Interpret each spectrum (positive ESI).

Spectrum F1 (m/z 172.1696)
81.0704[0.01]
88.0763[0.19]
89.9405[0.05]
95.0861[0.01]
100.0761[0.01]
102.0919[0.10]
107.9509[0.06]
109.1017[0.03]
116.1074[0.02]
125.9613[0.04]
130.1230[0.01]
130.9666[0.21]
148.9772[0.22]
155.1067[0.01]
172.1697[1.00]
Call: C10H22NO+; most likely C10H21NO as [M+H]+. No structure assigned. tR 311 s.

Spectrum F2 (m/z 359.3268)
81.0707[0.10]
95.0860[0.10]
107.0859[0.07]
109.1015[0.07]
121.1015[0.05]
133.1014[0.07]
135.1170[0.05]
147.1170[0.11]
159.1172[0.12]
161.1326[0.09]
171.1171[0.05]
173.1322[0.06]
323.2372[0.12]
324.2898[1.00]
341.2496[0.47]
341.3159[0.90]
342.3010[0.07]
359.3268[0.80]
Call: C20H43N2O3+; most likely C20H42N2O3 as [M+H]+. No structure assigned. tR 275 s.

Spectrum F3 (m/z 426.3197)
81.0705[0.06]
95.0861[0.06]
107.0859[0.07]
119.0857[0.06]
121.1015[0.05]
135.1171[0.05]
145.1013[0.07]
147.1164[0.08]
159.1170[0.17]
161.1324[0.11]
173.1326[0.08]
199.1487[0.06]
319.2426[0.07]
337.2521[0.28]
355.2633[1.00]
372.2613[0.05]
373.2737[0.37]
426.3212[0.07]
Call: [M+NH4]+ of C24H40O5, probably Muricholic acid, CC(CCC(=O)O)C1CCC2C3C(O)C(O)C4CC(O)CCC4(C)C3CCC12C. tR 289 s.
Chance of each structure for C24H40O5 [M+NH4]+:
  0.73 Muricholic acid, CC(CCC(=O)O)C1CCC2C3C(O)C(O)C4CC(O)CCC4(C)C3CCC12C
  0.05 CC(CCC(=O)O)C1CCC2C3C(O)CC4CC(O)CCC4(C)C3C(O)CC12C
  0.22 none of these
Peaks:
  81.0705: C6H9+
  95.0861: C7H11+
  107.0859: C8H11+
  119.0857: C9H11+
  145.1013: C11H13+
  147.1164: C11H15+
  159.1170: C12H15+
  161.1324: C12H17+
  173.1326: C13H17+
  199.1487: C15H19+
  355.2633: C24H35O2+ (H9NO3 lost)
  373.2737: C24H37O3+ (2 H2O + NH3 lost)
  426.3212: C24H44NO5+ (precursor)

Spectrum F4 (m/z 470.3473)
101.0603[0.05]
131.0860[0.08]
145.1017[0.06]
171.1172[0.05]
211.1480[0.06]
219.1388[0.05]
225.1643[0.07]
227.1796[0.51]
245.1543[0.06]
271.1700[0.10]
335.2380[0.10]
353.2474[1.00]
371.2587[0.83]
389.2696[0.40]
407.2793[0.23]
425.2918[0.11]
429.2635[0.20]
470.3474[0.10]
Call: Best ion formula, uncertain: C26H48NO6+. Likely class: Steroids and steroid derivatives. tR 284 s.
Peaks:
  101.0603: C5H9O2+
  131.0860: C10H11+
  145.1017: C11H13+
  171.1172: C13H15+
  211.1480: C16H19+
  219.1388: C14H19O2+
  225.1643: C17H21+
  227.1796: C17H23+
  245.1543: C16H21O2+
  353.2474: C24H33O2+
  371.2587: C24H35O3+ (C2H13NO3 lost)
  389.2696: C24H37O4+ (C2H11NO2 lost)
  407.2793: C24H39O5+ (C2H9NO lost)
  425.2918: C24H41O6+ (C2H7N lost)
  470.3474: C26H48NO6+ (precursor)

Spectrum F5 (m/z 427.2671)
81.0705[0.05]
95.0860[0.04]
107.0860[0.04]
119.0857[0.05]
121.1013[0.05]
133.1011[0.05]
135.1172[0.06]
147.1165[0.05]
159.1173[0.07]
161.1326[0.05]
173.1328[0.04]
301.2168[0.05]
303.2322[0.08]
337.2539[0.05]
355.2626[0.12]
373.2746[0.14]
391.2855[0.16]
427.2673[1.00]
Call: Fragments with one fitting formula: 173.1328 C13H17+, 161.1326 C12H17+, 159.1173 C12H15+, 133.1011 C10H13+, 119.0857 C9H11+, 107.0860 C8H11+, 95.0860 C7H11+, 81.0705 C6H9+. tR 280 s.

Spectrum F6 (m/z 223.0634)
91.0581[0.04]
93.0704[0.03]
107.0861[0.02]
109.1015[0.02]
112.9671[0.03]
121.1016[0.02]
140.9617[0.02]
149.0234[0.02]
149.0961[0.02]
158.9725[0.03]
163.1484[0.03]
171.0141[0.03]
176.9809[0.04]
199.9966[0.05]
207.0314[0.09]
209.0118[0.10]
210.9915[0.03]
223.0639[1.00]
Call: Probably not a sample metabolite as such: chromium adduct ion, CrC7H18NO2Na+. tR 297 s.

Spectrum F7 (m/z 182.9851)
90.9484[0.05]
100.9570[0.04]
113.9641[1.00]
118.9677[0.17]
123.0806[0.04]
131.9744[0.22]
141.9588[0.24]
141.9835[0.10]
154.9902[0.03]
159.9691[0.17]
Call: Reads as inorganic or metal-containing ion. tR 308 s.

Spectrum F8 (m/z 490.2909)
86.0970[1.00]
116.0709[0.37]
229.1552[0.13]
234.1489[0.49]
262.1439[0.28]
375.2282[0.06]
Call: C26H40N3O6+; most likely C26H39N3O6 as [M+H]+. No structure assigned. Likely class: Carboxylic acids and derivatives. tR 293 s.
Peaks:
  86.0970: C5H12N+
  116.0709: C5H10NO2+
  229.1552: C11H21N2O3+
  234.1489: C14H20NO2+
  262.1439: C15H20NO3+
  375.2282: C21H31N2O4+

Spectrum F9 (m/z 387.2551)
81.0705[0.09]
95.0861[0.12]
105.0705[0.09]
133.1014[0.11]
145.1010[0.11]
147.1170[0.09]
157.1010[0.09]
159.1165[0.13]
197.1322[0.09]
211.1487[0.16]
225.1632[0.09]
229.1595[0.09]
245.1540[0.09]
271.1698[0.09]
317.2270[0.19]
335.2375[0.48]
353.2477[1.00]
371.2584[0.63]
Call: Fragments with one fitting formula: 147.1170 C11H15+, 133.1014 C10H13+, 105.0705 C8H9+, 95.0861 C7H11+, 81.0705 C6H9+. tR 295 s.

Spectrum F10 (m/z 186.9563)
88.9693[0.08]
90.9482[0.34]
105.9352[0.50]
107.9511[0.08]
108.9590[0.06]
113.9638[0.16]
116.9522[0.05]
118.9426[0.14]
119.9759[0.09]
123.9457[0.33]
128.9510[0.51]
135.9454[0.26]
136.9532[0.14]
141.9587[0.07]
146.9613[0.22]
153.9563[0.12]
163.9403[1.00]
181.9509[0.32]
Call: Reads as inorganic or metal-containing ion. tR 277 s.

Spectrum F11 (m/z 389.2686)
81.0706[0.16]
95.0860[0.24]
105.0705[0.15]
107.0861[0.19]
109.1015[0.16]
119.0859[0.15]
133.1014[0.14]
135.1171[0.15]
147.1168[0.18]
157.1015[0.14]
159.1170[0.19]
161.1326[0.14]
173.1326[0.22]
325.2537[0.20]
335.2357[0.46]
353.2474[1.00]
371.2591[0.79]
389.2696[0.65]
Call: The ion is C24H37O4+. Likely class: Steroids and steroid derivatives. This scan alone may not settle the call. tR 312 s.
Chance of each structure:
  0.13 CC(CCC(=O)O)C1CCC2C3CCC4CCC(=O)C(=O)C4(C)C3CCC12C as [M+H]+
  0.06 CC(CCC(=O)O)C1CCC2C3CCC4CC(=O)C(=O)CC4(C)C3CCC12C as [M+H]+
  0.04 3beta-Hydroxy-7-oxochol-5-en-24-oic Acid, CC(CCC(=O)O)C1CCC2C3C(=O)C=C4CC(O)CCC4(C)C3CCC12C as [M+H]+
  0.04 CC(CCC(=O)O)C1CCC2C3C(=O)C(O)C4CC(O)CCC4(C)C3CCC12C as [M+H-H2O]+
  0.03 9(11),(5beta)-Cholenic acid-3alpha-ol-12-one, CC(CCC(=O)O)C1CCC2C3CCC4CC(O)CCC4(C)C3=CC(=O)C12C as [M+H]+
  0.70 none of these
Peaks:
  81.0706: C6H9+
  95.0860: C7H11+
  105.0705: C8H9+
  107.0861: C8H11+
  109.1015: C8H13+
  119.0859: C9H11+
  133.1014: C10H13+
  147.1168: C11H15+
  157.1015: C12H13+
  159.1170: C12H15+
  161.1326: C12H17+
  173.1326: C13H17+
  325.2537: C23H33O+ (CH2O2 + H2O lost)
  353.2474: C24H33O2+ (2 H2O lost)
  371.2591: C24H35O3+ (H2O lost)
  389.2696: C24H37O4+ (precursor)

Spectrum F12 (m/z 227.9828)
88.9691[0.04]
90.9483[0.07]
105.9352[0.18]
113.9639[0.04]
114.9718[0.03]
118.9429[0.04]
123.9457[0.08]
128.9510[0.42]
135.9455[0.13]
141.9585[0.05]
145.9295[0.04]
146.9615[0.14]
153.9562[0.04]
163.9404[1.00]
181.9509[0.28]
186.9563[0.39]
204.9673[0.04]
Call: Reads as inorganic or metal-containing ion. tR 304 s.

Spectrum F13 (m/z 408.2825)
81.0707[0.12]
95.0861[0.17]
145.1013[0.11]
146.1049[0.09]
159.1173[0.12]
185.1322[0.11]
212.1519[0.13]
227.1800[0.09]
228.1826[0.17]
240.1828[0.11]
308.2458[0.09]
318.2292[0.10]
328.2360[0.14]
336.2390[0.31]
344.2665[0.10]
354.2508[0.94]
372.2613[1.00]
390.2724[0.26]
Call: Precursor loses H2O to 390.2724, 2 H2O to 372.2613, 3 H2O to 354.2508. Fragments with one fitting formula: 159.1173 C12H15+, 145.1013 C11H13+, 95.0861 C7H11+. tR 274 s.

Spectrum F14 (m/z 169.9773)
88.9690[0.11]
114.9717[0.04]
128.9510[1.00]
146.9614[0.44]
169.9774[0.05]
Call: Reads as inorganic or metal-containing ion. tR 308 s.

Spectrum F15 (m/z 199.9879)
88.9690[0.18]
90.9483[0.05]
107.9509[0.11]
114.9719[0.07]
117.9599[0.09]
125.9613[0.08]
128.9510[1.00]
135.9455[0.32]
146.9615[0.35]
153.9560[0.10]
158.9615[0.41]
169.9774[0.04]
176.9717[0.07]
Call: Reads as inorganic or metal-containing ion. tR 311 s.

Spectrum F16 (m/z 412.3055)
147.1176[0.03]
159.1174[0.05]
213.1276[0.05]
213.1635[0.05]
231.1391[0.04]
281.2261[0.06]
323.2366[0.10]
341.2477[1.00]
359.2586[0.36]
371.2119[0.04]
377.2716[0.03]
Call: [M+NH4]+ of C23H38O5; best candidate, uncertain: Norcholic acid, CC(CC(=O)O)C1CCC2C3C(O)CC4CC(O)CCC4(C)C3CC(O)C12C. tR 293 s.
Chance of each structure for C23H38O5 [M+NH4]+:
  0.53 Norcholic acid, CC(CC(=O)O)C1CCC2C3C(O)CC4CC(O)CCC4(C)C3CC(O)C12C
  0.08 CC(CCC(=O)O)C1CCC2C1C(O)CC1C2C(O)CC2CC(O)CCC21C
  0.05 CC(CCC(=O)O)C1CCC2C3C(O)CC4CC(O)CCC4C3CC(O)C12C
  0.04 Noravicholic acid, CC(CC(=O)O)C1C(O)CC2C3C(O)CC4CC(O)CCC4(C)C3CCC21C
  0.04 CC(CCC(=O)O)C1C(O)CC2C1CCC1C2C(O)CC2CC(O)CCC21C
  0.26 none of these
Peaks:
  159.1174: C12H15+
  213.1276: C15H17O+
  213.1635: C16H21+
  281.2261: C21H29+
  323.2366: C23H31O+ (H11NO4 lost)
  341.2477: C23H33O2+ (H9NO3 lost)
  359.2586: C23H35O3+ (2 H2O + NH3 lost)

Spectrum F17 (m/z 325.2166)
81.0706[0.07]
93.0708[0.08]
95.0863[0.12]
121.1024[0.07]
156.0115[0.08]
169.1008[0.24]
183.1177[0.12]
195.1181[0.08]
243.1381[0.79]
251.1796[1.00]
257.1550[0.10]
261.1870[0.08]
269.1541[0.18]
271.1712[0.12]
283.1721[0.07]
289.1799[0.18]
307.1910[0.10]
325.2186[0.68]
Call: C22H29O2+; most likely C22H32O4 as [M+H-2H2O]+. No structure assigned. tR 273 s.
Chance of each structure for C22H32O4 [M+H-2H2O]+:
  0.13 CCOC(=O)C1(C)CCCC2(C)c3ccc(C(C)(C)O)cc3C(O)CC12 (in silico)
  0.87 none of these
Peaks:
  81.0706: C6H9+
  93.0708: C7H9+
  95.0863: C7H11+
  169.1008: C13H13+
  183.1177: C14H15+
  195.1181: C15H15+
  243.1381: C16H19O2+ (C6H10 lost)
  251.1796: C19H23+ (C3H6O2 lost)
  257.1550: C17H21O2+ (C5H8 lost)
  269.1541: C18H21O2+ (C4H8 lost)
  325.2186: C22H29O2+ (precursor)

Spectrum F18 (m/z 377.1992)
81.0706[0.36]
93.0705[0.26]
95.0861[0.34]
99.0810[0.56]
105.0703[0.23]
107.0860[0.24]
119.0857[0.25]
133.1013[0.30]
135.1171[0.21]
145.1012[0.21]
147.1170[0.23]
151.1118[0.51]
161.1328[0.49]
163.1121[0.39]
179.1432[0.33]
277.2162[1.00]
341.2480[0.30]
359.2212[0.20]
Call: Fragments with one fitting formula: 163.1121 C11H15O+, 161.1328 C12H17+, 151.1118 C10H15O+, 147.1170 C11H15+, 145.1012 C11H13+, 133.1013 C10H13+, 119.0857 C9H11+, 107.0860 C8H11+, 105.0703 C8H9+, 99.0810 C6H11O+, 95.0861 C7H11+, 93.0705 C7H9+. Formula candidates: C21H30ClN2O2+ (score 0.16, explains 82%); C18H33O6S+ (score 0.13, explains 78%). tR 287 s.

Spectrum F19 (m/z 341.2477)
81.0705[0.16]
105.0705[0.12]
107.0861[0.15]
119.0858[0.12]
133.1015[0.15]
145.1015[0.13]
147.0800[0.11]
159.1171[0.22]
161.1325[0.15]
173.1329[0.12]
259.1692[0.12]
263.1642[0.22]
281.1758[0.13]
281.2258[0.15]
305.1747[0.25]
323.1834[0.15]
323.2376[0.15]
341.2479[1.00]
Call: Best ion formula, uncertain: C23H33O2+. tR 270 s.
Chance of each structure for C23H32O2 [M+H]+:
  0.06 CC12CCC(O)C=C1CCC1C2CCC2(C)C(c3ccoc3)CCC12
  0.05 C#CC1(OC(C)=O)CCC2C3CCC4CC=CCC4(C)C3CCC21C
  0.03 Medrogestone, CC(=O)C1(C)CCC2C3C=C(C)C4=CC(=O)CCC4(C)C3CCC21C
  0.86 none of these
Peaks:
  81.0705: C6H9+
  105.0705: C8H9+
  107.0861: C8H11+
  119.0858: C9H11+
  133.1015: C10H13+
  145.1015: C11H13+
  147.0800: C10H11O+
  159.1171: C12H15+
  161.1325: C12H17+
  173.1329: C13H17+
  259.1692: C17H23O2+ (C6H10 lost)
  323.2376: C23H31O+ (H2O lost)
  341.2479: C23H33O2+ (precursor)

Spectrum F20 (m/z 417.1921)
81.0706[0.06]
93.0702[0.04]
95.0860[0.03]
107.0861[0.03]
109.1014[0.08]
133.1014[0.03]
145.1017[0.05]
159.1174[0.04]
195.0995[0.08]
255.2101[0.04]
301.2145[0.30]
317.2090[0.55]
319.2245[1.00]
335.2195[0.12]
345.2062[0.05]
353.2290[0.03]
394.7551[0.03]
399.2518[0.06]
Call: Best ion formula, uncertain: C18H34NaO7S+. tR 286 s.
Chance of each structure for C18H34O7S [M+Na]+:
  0.08 8-(3-octyloxiran-2-yl)-8-sulfooctaneperoxoic acid, CCCCCCCCC1OC1C(CCCCCCC(=O)OO)S(=O)(=O)O
  0.07 9-(3-heptyloxiran-2-yl)-9-sulfononaneperoxoic acid, CCCCCCCC1OC1C(CCCCCCCC(=O)OO)S(=O)(=O)O
  0.06 10-hydroxy-11-(3-pentyloxiran-2-yl)-9-sulfoundecanoic acid, CCCCCC1OC1CC(O)C(CCCCCCCC(=O)O)S(=O)(=O)O
  0.79 none of these
Peaks:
  81.0706: C6H9+
  109.1014: C8H13+
  145.1017: C11H13+
  159.1174: C12H15+
  195.0995: C9H16NaO3+
  319.2245: C18H32NaO3+ (H2O4S lost)
  335.2195: C18H32NaO4+ (H2O3S lost)

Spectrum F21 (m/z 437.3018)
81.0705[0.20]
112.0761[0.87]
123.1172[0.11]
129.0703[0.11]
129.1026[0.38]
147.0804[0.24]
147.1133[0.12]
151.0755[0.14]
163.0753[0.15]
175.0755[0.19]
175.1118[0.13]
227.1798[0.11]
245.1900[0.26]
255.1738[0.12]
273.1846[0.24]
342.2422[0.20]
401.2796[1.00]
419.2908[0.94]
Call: Best ion formula, uncertain: C24H41N2O5+. tR 312 s.
Peaks:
  81.0705: C6H9+
  112.0761: C6H10NO+
  123.1172: C9H15+
  129.0703: C10H9+
  129.1026: C6H13N2O+
  147.0804: C10H11O+
  147.1133: C6H15N2O2+
  151.0755: C9H11O2+
  163.0753: C10H11O2+
  175.0755: C11H11O2+
  175.1118: C12H15O+
  227.1798: C17H23+
  245.1900: C17H25O+
  273.1846: C18H25O2+
  401.2796: C24H37N2O3+ (2 H2O lost)
  419.2908: C24H39N2O4+ (H2O lost)

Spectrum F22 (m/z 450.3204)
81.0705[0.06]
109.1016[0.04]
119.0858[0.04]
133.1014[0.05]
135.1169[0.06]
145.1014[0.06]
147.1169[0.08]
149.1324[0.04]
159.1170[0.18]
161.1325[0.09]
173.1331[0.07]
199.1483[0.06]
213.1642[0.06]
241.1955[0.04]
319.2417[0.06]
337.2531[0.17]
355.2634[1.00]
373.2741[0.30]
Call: C26H44NO5+; most likely C26H40O5 as [M+NH4]+. No structure assigned. tR 290 s.
Chance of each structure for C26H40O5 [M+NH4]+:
  0.10 CC(=O)OC1CCC2(C)C(CC(=O)C3C2CCC2(C)C(C(C)CCC(=O)O)CCC32)C1
  0.04 CC(=O)OC1CCC2(C)C(C1)C(=O)CC1C2CCC2(C)C(C(C)CCC(=O)O)CCC12 (in silico)
  0.86 none of these
Peaks:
  81.0705: C6H9+
  119.0858: C9H11+
  133.1014: C10H13+
  145.1014: C11H13+
  147.1169: C11H15+
  149.1324: C11H17+
  159.1170: C12H15+
  161.1325: C12H17+
  173.1331: C13H17+
  199.1483: C15H19+
  213.1642: C16H21+
  337.2531: C24H33O+
  355.2634: C24H35O2+ (C2H9NO3 lost)
  373.2741: C24H37O3+ (C2H7NO2 lost)

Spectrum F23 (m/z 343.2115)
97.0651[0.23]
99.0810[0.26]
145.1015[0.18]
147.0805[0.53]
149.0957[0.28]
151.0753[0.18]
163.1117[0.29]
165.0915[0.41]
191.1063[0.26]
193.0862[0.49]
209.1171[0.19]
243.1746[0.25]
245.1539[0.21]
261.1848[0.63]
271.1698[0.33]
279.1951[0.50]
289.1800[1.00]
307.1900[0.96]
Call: C18H31O6+; most likely C18H30O6 as [M+H]+. No structure assigned. tR 269 s.
Peaks:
  97.0651: C6H9O+
  99.0810: C6H11O+
  145.1015: C11H13+
  147.0805: C10H11O+
  149.0957: C10H13O+
  151.0753: C9H11O2+
  163.1117: C11H15O+
  165.0915: C10H13O2+
  209.1171: C12H17O3+
  243.1746: C17H23O+
  245.1539: C16H21O2+ (C2H10O4 lost)
  261.1848: C17H25O2+ (CH6O4 lost)
  271.1698: C18H23O2+ (H8O4 lost)
  289.1800: C18H25O3+ (3 H2O lost)

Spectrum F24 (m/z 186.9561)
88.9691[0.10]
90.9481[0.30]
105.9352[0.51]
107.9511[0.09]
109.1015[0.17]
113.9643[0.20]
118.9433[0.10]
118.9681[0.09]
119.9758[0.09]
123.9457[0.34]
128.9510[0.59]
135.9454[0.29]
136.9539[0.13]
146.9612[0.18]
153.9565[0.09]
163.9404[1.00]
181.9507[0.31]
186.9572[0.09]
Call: Reads as inorganic or metal-containing ion. tR 317 s.

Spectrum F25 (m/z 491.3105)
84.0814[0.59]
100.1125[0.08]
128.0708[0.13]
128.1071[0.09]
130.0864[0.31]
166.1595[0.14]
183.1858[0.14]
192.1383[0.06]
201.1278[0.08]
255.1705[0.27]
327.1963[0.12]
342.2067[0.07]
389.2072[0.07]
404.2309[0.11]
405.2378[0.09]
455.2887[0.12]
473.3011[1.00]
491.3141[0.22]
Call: Best ion formula, uncertain: C27H43N2O6+. tR 285 s.
Peaks:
  84.0814: C5H10N+
  100.1125: C6H14N+
  128.0708: C6H10NO2+
  128.1071: C7H14NO+
  130.0864: C6H12NO2+
  166.1595: C11H20N+
  183.1858: C11H23N2+
  192.1383: C12H18NO+
  201.1278: C14H17O+
  255.1705: C13H23N2O3+
  327.1963: C21H27O3+
  342.2067: C21H28NO3+
  389.2072: C21H29N2O5+
  404.2309: C22H32N2O5+•
  473.3011: C27H41N2O5+ (H2O lost)
  491.3141: C27H43N2O6+ (precursor)

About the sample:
Species: Mus musculus
Mass spectrometer: Q Exactive
Sample: material: feces; extract: methanol-water (4:1); time: day 4; diet phase: returned to normal diet; method: C18 reverse phase, ESI positive, Q Exactive, microflow; health: healthy; treatment: iron-supplemented diet (0.6% Fe)
Study: 09182020 Mouse diet study microflow
